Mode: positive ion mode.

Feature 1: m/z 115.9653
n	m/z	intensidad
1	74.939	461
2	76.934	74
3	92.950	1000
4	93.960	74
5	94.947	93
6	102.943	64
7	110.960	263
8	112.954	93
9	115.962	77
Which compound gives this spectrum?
Reads as inorganic or metal-containing ion. RT = 3.6 min

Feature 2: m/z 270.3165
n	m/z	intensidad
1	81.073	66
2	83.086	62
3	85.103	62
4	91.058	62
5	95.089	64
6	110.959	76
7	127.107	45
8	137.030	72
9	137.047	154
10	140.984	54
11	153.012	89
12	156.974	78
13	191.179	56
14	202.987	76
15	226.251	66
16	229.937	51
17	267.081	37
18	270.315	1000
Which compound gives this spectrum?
Best ion formula, uncertain: C18H40N+. This scan alone may not settle the call. RT = 3.6 min

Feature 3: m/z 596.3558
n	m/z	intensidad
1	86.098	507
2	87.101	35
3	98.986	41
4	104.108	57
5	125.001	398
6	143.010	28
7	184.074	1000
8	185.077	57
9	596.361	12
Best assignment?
Likely the lipid PC 20:1;O2 (C28H54NO10P, [M+H]+). RT = 3.5 min.
Peaks:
- 86.098 C5H12N+
- 98.986 H4O4P+
- 104.108 C5H14NO+
- 125.001 C2H6O4P+
- 184.074 C5H15NO4P+
- 596.361 C28H55NO10P+ (precursor)

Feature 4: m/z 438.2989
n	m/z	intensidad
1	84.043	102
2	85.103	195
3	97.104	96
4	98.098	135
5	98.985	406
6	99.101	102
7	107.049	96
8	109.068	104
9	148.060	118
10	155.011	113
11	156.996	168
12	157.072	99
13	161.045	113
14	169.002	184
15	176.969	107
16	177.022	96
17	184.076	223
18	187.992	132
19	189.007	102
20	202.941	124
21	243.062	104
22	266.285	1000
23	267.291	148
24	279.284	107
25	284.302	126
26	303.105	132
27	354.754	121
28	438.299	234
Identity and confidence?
A weak lead: LPE O-16:1, C21H44NO6P, [M+H]+. This scan alone may not settle the call. RT = 3.5 min.
Peaks:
- 85.103 C6H13+
- 98.098 C6H12N+
- 98.985 H4O4P+
- 107.049 C7H7O+
- 109.068 C7H9O+
- 155.011 C3H8O5P+
- 266.285 C18H36N+
- 438.299 C21H45NO6P+ (precursor)

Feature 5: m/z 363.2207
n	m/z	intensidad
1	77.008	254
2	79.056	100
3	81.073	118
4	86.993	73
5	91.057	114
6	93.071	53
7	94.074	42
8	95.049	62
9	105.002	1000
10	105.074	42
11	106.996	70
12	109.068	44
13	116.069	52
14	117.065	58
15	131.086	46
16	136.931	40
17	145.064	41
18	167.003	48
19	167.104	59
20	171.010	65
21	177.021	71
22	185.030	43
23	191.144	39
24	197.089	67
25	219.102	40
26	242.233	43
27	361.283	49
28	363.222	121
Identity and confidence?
Best ion formula, uncertain: C21H31O5+. This scan alone may not settle the call. Much of the strong signal is not assigned to this ion. RT = 3.5 min

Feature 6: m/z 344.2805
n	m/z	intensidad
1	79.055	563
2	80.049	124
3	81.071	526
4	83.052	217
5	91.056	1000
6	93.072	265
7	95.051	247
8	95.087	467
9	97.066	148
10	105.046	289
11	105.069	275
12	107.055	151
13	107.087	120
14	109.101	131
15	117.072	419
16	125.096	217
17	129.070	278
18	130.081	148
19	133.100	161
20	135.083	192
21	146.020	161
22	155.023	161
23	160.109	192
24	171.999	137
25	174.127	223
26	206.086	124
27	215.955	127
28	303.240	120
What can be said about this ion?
Best ion formula, uncertain: C19H38NO4+. RT = 3.6 min.
Peaks:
- 79.055 C6H7+
- 80.049 C5H6N+
- 81.071 C6H9+
- 83.052 C5H7O+
- 91.056 C7H7+
- 93.072 C7H9+
- 95.051 C6H7O+
- 95.087 C7H11+
- 97.066 C6H9O+
- 107.087 C8H11+
- 109.101 C8H13+
- 117.072 C9H9+
- 125.096 C8H13O+
- 129.070 C10H9+
- 135.083 C9H11O+

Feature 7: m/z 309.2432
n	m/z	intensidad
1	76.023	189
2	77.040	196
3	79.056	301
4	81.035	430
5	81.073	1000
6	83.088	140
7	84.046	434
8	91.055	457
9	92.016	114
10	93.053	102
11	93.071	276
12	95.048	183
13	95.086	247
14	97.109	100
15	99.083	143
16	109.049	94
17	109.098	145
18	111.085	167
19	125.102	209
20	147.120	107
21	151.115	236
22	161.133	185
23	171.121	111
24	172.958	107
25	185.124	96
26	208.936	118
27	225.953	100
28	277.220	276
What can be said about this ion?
Best ion formula, uncertain: C19H33O3+. RT = 3.6 min.
Peaks:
- 77.040 C6H5+
- 79.056 C6H7+
- 81.035 C5H5O+
- 81.073 C6H9+
- 83.088 C6H11+
- 91.055 C7H7+
- 93.071 C7H9+
- 95.086 C7H11+
- 99.083 C6H11O+
- 147.120 C11H15+
- 151.115 C10H15O+
- 161.133 C12H17+
- 277.220 C18H29O2+ (CH4O lost)
Ranked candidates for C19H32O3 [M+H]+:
- methyl (E)-9-[(1E,3E)-nona-1,3-dienoxy]non-8-enoate, CCCCCC=CC=COC=CCCCCCCC(=O)OC (0.14)
- other (0.86)

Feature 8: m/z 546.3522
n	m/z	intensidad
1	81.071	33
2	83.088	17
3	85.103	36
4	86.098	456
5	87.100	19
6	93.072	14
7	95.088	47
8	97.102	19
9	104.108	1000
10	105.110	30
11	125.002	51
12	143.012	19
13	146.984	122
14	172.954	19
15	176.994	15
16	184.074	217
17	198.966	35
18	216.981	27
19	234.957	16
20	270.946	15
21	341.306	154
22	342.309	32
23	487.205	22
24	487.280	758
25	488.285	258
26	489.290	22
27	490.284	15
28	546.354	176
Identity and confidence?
Ion C26H54NNaO7P+, likely [M+Na]+ of C26H54NO7P; structure open. RT = 3.6 min.
Peaks:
- 86.098 C5H12N+
- 95.088 C7H11+
- 104.108 C5H14NO+
- 341.306 C21H41O3+
- 487.280 C23H45NaO7P+ (C3H9N lost)
- 546.354 C26H54NNaO7P+ (precursor)

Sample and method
Species: Mus musculus
MS platform: maXis
Preparation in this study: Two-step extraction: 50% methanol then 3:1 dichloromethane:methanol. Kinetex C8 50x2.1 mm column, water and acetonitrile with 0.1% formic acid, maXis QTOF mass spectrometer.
Health: uninfected control
Material: heart tissue
Study: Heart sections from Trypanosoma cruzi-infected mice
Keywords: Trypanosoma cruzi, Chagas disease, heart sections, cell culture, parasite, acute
